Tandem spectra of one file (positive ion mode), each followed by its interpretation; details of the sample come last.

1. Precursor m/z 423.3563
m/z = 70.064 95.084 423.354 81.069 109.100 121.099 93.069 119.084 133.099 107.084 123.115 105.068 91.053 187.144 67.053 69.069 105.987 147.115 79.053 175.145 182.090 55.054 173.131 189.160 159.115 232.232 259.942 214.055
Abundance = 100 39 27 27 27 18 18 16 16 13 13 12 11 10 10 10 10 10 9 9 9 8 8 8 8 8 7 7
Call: Small ions: 70.064 C4H8N+, 69.069 C5H9+, 55.054 C4H7+. No formula scored well. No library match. Eluted at 470 s.

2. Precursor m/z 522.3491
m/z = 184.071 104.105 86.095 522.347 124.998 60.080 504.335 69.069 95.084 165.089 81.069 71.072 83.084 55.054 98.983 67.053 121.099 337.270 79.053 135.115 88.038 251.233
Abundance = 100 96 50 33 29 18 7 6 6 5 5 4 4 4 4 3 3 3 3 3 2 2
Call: Best ion formula, uncertain: C26H51NO7P+. What was isolated is the M+2 isotope of that ion. Eluted at 469 s.

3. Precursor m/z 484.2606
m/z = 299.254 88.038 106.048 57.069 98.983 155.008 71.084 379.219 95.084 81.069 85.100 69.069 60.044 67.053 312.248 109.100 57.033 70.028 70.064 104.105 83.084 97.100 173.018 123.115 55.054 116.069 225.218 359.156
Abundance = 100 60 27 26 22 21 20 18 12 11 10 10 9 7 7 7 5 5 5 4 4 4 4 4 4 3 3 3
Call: Small ions: 71.084 C5H11+, 70.028 C3H4NO+, 69.069 C5H9+, 67.053 C5H7+, 60.044 C2H6NO+, 57.069 C4H9+, 57.033 C3H5O+. No formula scored well. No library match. Eluted at 469 s.

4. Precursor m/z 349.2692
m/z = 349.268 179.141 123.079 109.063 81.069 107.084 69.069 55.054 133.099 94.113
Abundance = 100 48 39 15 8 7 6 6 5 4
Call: Small ions: 69.069 C5H9+, 55.054 C4H7+. No formula scored well. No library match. Eluted at 470 s.

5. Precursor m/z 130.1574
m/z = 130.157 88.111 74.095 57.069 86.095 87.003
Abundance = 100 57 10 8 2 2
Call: Losses from the precursor: C3H6 to 88.111, C4H8 to 74.095. Small ions: 57.069 C4H9+. No formula scored well. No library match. Eluted at 470 s.

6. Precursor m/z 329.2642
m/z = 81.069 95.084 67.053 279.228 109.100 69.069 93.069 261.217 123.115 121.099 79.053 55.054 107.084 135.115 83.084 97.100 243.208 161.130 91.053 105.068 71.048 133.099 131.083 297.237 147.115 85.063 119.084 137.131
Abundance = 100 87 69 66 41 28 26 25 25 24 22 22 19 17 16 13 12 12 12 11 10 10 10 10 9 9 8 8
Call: Small ions: 69.069 C5H9+, 67.053 C5H7+, 55.054 C4H7+. No formula scored well. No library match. Eluted at 471 s.

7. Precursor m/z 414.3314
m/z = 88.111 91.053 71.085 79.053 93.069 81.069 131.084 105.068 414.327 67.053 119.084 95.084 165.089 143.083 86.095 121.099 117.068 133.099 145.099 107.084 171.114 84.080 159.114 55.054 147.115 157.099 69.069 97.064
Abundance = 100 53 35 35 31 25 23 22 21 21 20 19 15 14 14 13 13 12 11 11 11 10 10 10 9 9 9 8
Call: Small ions: 84.080 C5H10N+, 71.085 C5H11+, 69.069 C5H9+, 55.054 C4H7+. No formula scored well. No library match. Eluted at 469 s.

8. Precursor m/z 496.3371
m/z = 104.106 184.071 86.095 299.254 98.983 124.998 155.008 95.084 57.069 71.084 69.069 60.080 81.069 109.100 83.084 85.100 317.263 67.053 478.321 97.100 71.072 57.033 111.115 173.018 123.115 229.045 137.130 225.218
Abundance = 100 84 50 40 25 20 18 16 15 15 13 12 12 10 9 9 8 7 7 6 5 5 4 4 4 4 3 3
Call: Small ions: 71.084 C5H11+, 69.069 C5H9+, 67.053 C5H7+, 60.080 C3H10N+, 57.069 C4H9+. No formula scored well. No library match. Eluted at 471 s.

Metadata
Species: Mus musculus
MS platform: Q Exactive
Material: feces
Strain: C57BL/6J
Method: Q Exactive
Data set: Hyperglycemic Gut Antibiotic Resilience
